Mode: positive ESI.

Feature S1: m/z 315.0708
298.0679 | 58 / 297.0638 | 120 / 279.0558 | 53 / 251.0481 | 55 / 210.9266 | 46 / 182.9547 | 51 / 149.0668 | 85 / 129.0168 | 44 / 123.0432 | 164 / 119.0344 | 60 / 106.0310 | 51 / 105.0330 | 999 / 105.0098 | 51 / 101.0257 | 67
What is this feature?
Tentatively 2-benzoyloxy-3,4,5-trihydroxyhexanedioic acid, O=C(OC(C(=O)O)C(O)C(O)C(O)C(=O)O)c1ccccc1 (C13H14O9, [M+H]+). tR 72 s.
Chance of each structure for C13H14O9 [M+H]+: 0.62 2-benzoyloxy-3,4,5-trihydroxyhexanedioic acid, O=C(OC(C(=O)O)C(O)C(O)C(O)C(=O)O)c1ccccc1; 0.38 something else
Assigned peaks: 105.0330 C7H5O+; 119.0344 C4H7O4+; 123.0432 C7H7O2+; 129.0168 C5H5O4+

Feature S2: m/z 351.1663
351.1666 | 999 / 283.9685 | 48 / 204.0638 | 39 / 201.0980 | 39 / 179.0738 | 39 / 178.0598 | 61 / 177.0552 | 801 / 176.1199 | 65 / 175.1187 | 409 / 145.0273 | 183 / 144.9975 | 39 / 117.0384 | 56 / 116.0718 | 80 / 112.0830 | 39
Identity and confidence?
Likely formula C16H22N4O5 ([M+H]+, ion C16H23N4O5+). tR 87 s.
Chance of each structure for C16H22N4O5 [M+H]+: 0.12 COc1cc(C=CC(=O)NC(CCCNC(=N)N)C(=O)O)ccc1O (in silico); 0.06 COc1ccc(C=CC(=O)NC(CCCN=C(N)N)C(=O)O)cc1O; 0.06 COC(=Cc1ccc(O)cc1)C(=O)NC(=N)NCCCC(N)C(=O)O; 0.76 something else
Assigned peaks: 145.0273 C9H5O2+; 175.1187 C6H15N4O2+; 177.0552 C10H9O3+; 201.0980 C7H13N4O3+; 204.0638 C11H10NO3+; 351.1666 C16H23N4O5+ precursor

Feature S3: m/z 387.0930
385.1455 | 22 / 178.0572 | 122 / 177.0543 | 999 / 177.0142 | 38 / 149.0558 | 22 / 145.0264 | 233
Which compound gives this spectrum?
Tentatively O-Feruloylgalactaric acid, COc1cc(C=CC(=O)OC(C(=O)O)C(O)C(O)C(O)C(=O)O)ccc1O (C16H18O11, [M+H]+). tR 91 s.
Chance of each structure for C16H18O11 [M+H]+: 0.50 O-Feruloylgalactaric acid, COc1cc(C=CC(=O)OC(C(=O)O)C(O)C(O)C(O)C(=O)O)ccc1O; 0.50 something else
Assigned peaks: 145.0264 C9H5O2+; 177.0543 C10H9O3+

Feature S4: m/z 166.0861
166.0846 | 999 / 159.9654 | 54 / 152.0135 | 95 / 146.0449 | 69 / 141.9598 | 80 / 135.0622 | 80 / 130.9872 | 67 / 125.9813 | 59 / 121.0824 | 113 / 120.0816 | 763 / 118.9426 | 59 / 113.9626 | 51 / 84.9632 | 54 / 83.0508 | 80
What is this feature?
Likely formula C9H11NO2 ([M+H]+, ion C9H12NO2+). tR 44 s.
Chance of each structure for C9H11NO2 [M+H]+: 0.09 Phenylalanine, NC(Cc1ccccc1)C(=O)O; 0.04 2,3,5,6-tetrahydro-1H-indole-2-carboxylic acid, O=C(O)C1CC2=CCCC=C2N1; 0.87 something else
Assigned peaks: 120.0816 C8H10N+ loss of CH2O2; 166.0846 C9H12NO2+ precursor

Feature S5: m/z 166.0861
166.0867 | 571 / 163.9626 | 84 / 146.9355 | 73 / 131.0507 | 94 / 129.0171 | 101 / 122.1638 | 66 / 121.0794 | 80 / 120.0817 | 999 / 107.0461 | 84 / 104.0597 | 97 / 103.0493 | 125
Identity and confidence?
[M+H]+ of C9H11NO2, probably Phenylalanine, NC(Cc1ccccc1)C(=O)O. Likely class: Carboxylic acids and derivatives. This scan alone may not settle the call. tR 46 s.
Chance of each structure for C9H11NO2 [M+H]+: 0.83 Phenylalanine, NC(Cc1ccccc1)C(=O)O; 0.17 something else
Assigned peaks: 120.0817 C8H10N+ phenylalanine immonium; 166.0867 C9H12NO2+ precursor

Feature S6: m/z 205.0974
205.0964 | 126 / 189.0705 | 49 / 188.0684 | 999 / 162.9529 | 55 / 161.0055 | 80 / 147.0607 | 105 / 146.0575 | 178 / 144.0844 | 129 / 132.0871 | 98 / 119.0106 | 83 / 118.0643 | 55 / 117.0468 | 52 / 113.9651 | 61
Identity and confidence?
[M+H]+ of C11H12N2O2, probably Tryptophan, NC(Cc1c[nH]c2ccccc12)C(=O)O. Likely class: Indoles and derivatives. This scan alone may not settle the call. tR 79 s.
Chance of each structure for C11H12N2O2 [M+H]+: 0.72 Tryptophan, NC(Cc1c[nH]c2ccccc12)C(=O)O; 0.28 something else
Assigned peaks: 118.0643 C8H8N+ loss of C3H5NO2; 188.0684 C11H10NO2+ loss of NH3; 205.0964 C11H13N2O2+ precursor

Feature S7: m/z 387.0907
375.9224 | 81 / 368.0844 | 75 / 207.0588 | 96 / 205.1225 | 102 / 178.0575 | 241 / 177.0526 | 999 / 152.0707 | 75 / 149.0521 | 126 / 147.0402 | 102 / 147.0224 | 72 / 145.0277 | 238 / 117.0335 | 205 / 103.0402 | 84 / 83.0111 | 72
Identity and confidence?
Likely formula C16H18O11 ([M+H]+, ion C16H19O11+). This scan alone may not settle the call. tR 88 s.
Chance of each structure for C16H18O11 [M+H]+: 0.26 O-Feruloylgalactaric acid, COc1cc(C=CC(=O)OC(C(=O)O)C(O)C(O)C(O)C(=O)O)ccc1O; 0.74 something else
Assigned peaks: 83.0111 C4H3O2+; 103.0402 C4H7O3+; 117.0335 C8H5O+; 145.0277 C9H5O2+; 177.0526 C10H9O3+

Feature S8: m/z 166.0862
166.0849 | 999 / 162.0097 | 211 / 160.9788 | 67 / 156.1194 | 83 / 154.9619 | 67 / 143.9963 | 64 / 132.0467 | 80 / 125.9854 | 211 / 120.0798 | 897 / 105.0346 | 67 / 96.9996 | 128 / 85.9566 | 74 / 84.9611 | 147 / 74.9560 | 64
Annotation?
[M+H]+ of C9H11NO2, probably Phenylalanine, NC(Cc1ccccc1)C(=O)O. This scan alone may not settle the call. tR 50 s.
Chance of each structure for C9H11NO2 [M+H]+: 0.82 Phenylalanine, NC(Cc1ccccc1)C(=O)O; 0.18 something else
Assigned peaks: 105.0346 C7H5O+ loss of C2H7NO; 120.0798 C8H10N+ phenylalanine immonium; 166.0849 C9H12NO2+ precursor

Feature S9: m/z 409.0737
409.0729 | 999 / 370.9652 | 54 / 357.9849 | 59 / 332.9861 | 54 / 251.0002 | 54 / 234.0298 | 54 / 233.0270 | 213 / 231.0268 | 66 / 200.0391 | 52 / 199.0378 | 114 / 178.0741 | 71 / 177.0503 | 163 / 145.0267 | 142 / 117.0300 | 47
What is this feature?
Likely formula C16H18O11 ([M+Na]+, ion C16H18NaO11+). tR 82 s.
Chance of each structure for C16H18O11 [M+Na]+: 0.29 O-Feruloylgalactaric acid, COc1cc(C=CC(=O)OC(C(=O)O)C(O)C(O)C(O)C(=O)O)ccc1O; 0.04 COc1ccc(C=CC(=O)OC(C(=O)O)C(O)C(O)C(O)C(=O)O)cc1O (in silico); 0.67 something else
Assigned peaks: 117.0300 C6H6NaO+; 177.0503 C8H10NaO3+; 409.0729 C16H18NaO11+ precursor

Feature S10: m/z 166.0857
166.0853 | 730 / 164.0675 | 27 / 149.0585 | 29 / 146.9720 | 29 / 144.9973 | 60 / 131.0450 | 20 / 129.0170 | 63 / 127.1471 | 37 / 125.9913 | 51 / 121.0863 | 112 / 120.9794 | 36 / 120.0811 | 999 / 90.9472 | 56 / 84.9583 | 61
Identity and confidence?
[M+H]+ of C9H11NO2, probably Phenylalanine, NC(Cc1ccccc1)C(=O)O. Likely class: Carboxylic acids and derivatives. This scan alone may not settle the call. tR 47 s.
Chance of each structure for C9H11NO2 [M+H]+: 0.83 Phenylalanine, NC(Cc1ccccc1)C(=O)O; 0.17 something else
Assigned peaks: 120.0811 C8H10N+ phenylalanine immonium; 166.0853 C9H12NO2+ precursor

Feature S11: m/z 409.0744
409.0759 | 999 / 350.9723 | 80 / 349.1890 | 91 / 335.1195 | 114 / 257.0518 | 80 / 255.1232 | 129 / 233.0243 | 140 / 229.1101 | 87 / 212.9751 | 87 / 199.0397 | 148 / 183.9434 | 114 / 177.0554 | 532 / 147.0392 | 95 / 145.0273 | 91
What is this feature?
[M+Na]+ of C16H18O11, probably O-Feruloylgalactaric acid, COc1cc(C=CC(=O)OC(C(=O)O)C(O)C(O)C(O)C(=O)O)ccc1O. Likely class: Organooxygen compounds. This scan alone may not settle the call. tR 89 s.
Chance of each structure for C16H18O11 [M+Na]+: 0.80 O-Feruloylgalactaric acid, COc1cc(C=CC(=O)OC(C(=O)O)C(O)C(O)C(O)C(=O)O)ccc1O; 0.20 something else
Assigned peaks: 145.0273 C9H5O2+; 177.0554 C10H9O3+ feruloyl acylium; 199.0397 C12H7O3+; 257.0518 C7H13O10+; 409.0759 C16H18NaO11+ precursor

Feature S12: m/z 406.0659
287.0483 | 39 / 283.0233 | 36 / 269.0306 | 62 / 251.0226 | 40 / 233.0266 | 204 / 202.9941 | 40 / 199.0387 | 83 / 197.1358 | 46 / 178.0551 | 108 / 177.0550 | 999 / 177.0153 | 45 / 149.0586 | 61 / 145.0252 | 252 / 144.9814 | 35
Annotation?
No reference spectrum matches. Formula: undetermined. tR 94 s.

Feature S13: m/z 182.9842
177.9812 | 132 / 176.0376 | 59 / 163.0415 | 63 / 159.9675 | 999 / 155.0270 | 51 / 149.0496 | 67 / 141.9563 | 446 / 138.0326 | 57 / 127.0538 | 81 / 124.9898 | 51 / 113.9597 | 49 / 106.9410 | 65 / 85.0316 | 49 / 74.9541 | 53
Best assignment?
Likely inorganic or metal-containing ion. tR 64 s.

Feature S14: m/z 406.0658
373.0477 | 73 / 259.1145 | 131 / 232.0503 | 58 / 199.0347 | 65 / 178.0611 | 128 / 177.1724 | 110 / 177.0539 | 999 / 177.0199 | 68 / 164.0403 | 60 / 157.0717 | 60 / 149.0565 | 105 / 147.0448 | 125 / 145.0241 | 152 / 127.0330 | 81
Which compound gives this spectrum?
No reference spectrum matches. Formula: undetermined. tR 96 s.

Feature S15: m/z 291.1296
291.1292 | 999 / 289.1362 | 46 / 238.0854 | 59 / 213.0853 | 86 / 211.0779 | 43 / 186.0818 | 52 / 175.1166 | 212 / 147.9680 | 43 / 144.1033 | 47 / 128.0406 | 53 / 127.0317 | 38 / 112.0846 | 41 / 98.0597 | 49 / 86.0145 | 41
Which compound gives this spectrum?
Best ion formula, uncertain: C10H19N4O6+. This scan alone may not settle the call. tR 20 s.

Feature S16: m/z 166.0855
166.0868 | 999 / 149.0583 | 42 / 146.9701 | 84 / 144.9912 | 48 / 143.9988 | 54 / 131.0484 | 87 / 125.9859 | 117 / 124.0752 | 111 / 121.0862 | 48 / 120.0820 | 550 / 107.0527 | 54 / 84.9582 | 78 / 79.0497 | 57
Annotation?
Best ion formula, uncertain: C9H12NO2+. This scan alone may not settle the call. tR 46 s.

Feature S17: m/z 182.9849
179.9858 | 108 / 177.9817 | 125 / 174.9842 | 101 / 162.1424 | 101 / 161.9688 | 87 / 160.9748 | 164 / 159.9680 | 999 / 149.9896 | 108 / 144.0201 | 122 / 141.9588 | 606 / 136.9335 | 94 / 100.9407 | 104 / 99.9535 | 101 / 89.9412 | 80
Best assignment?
Likely inorganic or metal-containing ion. This scan alone may not settle the call. tR 56 s.

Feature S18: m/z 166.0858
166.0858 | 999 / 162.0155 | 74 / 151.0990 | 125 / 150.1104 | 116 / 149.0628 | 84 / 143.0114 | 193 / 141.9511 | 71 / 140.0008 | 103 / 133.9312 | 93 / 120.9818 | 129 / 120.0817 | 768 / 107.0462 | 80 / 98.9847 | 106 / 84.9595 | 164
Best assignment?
Likely formula C9H11NO2 ([M+H]+, ion C9H12NO2+). tR 44 s.

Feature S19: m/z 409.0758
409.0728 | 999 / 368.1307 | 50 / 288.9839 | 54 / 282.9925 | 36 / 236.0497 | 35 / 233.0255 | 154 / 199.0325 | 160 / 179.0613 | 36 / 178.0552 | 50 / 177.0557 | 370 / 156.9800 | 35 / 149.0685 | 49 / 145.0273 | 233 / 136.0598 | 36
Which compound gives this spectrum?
[M+Na]+ of C16H18O11, probably O-Feruloylgalactaric acid, COc1cc(C=CC(=O)OC(C(=O)O)C(O)C(O)C(O)C(=O)O)ccc1O. Likely class: Organooxygen compounds. This scan alone may not settle the call. tR 90 s.
Chance of each structure for C16H18O11 [M+Na]+: 0.80 O-Feruloylgalactaric acid, COc1cc(C=CC(=O)OC(C(=O)O)C(O)C(O)C(O)C(=O)O)ccc1O; 0.20 something else
Assigned peaks: 145.0273 C9H5O2+; 177.0557 C10H9O3+ feruloyl acylium; 233.0255 C6H10NaO8+; 288.9839 C9H5O11+; 409.0728 C16H18NaO11+ precursor

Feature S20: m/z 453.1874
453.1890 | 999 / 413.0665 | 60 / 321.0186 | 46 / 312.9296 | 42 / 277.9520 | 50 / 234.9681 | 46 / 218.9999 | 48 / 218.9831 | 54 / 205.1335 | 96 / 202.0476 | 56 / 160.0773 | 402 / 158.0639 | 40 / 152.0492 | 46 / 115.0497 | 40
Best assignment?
Ion formula C21H29N2O9+; adduct and structure open. This scan alone may not settle the call. tR 80 s.

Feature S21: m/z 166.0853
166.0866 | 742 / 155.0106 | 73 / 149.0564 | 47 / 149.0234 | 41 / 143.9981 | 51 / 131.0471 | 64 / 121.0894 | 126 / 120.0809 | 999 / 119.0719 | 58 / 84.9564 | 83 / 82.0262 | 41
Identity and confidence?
Ion formula C9H12NO2+; adduct and structure open. tR 50 s.
Chance of each structure: 0.30 Cinnamic acid, O=C(O)C=Cc1ccccc1 as [M+NH4]+; 0.08 Phenylalanine, NC(Cc1ccccc1)C(=O)O as [M+H]+; 0.62 something else
Assigned peaks: 120.0809 C8H10N+ loss of CH2O2; 131.0471 C9H7O+ loss of H2O + NH3; 166.0866 C9H12NO2+ precursor

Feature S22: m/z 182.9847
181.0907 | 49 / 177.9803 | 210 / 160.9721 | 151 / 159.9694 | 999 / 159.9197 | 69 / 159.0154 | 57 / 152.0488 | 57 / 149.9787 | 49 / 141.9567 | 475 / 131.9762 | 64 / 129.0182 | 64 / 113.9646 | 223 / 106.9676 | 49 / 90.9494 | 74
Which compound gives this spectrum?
Likely inorganic or metal-containing ion. tR 57 s.

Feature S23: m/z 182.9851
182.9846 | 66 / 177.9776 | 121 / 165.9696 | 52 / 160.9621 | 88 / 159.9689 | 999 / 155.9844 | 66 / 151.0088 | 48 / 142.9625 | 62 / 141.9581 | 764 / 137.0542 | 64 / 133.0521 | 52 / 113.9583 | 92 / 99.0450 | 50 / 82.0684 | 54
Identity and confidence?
Likely inorganic or metal-containing ion. tR 55 s.

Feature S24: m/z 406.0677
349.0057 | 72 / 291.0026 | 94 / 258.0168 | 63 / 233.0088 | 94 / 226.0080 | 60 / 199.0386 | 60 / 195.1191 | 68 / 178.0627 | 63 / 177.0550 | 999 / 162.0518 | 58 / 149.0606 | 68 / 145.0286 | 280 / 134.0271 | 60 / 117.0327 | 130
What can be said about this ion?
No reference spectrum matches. Tentative formulas, best first: C15H15F3N3O5S+ (score 0.13, explains 92%). tR 91 s.

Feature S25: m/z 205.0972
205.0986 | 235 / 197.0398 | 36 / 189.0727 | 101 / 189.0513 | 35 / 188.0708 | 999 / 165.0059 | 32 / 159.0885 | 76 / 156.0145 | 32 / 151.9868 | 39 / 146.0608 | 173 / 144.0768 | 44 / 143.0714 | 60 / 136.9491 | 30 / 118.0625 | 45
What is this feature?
[M+H]+ of C11H12N2O2, probably Tryptophan, NC(Cc1c[nH]c2ccccc12)C(=O)O. Likely class: Indoles and derivatives. This scan alone may not settle the call. tR 80 s.
Chance of each structure for C11H12N2O2 [M+H]+: 0.72 Tryptophan, NC(Cc1c[nH]c2ccccc12)C(=O)O; 0.28 something else
Assigned peaks: 146.0608 C9H8NO+ loss of C2H5NO; 188.0708 C11H10NO2+ loss of NH3; 205.0986 C11H13N2O2+ precursor

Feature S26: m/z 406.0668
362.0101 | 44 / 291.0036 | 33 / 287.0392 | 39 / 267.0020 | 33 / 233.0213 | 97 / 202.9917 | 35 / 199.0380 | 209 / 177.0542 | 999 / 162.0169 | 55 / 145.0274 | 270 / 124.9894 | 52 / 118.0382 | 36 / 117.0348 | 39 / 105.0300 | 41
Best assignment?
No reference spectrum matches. Tentative formulas, best first: C15H15F3N3O5S+ (score 0.13, explains 93%). tR 93 s.

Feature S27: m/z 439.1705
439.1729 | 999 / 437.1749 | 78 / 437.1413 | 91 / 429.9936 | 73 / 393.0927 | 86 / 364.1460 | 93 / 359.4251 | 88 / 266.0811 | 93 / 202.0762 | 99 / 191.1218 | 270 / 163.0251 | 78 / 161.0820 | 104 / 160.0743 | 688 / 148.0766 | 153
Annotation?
Likely formula C20H26N2O9 ([M+H]+, ion C20H27N2O9+). This scan alone may not settle the call. tR 79 s.
Chance of each structure for C20H26N2O9 [M+H]+: 0.16 CNCCc1c[nH]c2ccc(OC3OC(COC(=O)CC(=O)O)C(O)C(O)C3O)cc12 (in silico); 0.84 something else
Assigned peaks: 148.0766 C9H10NO+; 160.0743 C10H10NO+; 439.1729 C20H27N2O9+ precursor

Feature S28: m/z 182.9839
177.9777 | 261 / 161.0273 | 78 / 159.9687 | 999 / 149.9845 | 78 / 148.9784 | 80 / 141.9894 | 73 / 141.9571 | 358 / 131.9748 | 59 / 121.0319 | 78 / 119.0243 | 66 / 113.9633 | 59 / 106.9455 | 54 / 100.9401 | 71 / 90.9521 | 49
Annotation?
Likely inorganic or metal-containing ion. tR 63 s.

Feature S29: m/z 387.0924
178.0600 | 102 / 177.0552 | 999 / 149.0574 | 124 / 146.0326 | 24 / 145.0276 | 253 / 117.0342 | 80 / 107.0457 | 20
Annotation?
Tentatively O-Feruloylgalactaric acid, COc1cc(C=CC(=O)OC(C(=O)O)C(O)C(O)C(O)C(=O)O)ccc1O (C16H18O11, [M+H]+). tR 90 s.
Chance of each structure for C16H18O11 [M+H]+: 0.50 O-Feruloylgalactaric acid, COc1cc(C=CC(=O)OC(C(=O)O)C(O)C(O)C(O)C(=O)O)ccc1O; 0.50 something else
Assigned peaks: 117.0342 C8H5O+; 145.0276 C9H5O2+; 177.0552 C10H9O3+

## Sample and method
Species: Citrus sinensis
Acquired on: maXis 4G
Run details: material: leaf; extract: ethanol (100%)
Data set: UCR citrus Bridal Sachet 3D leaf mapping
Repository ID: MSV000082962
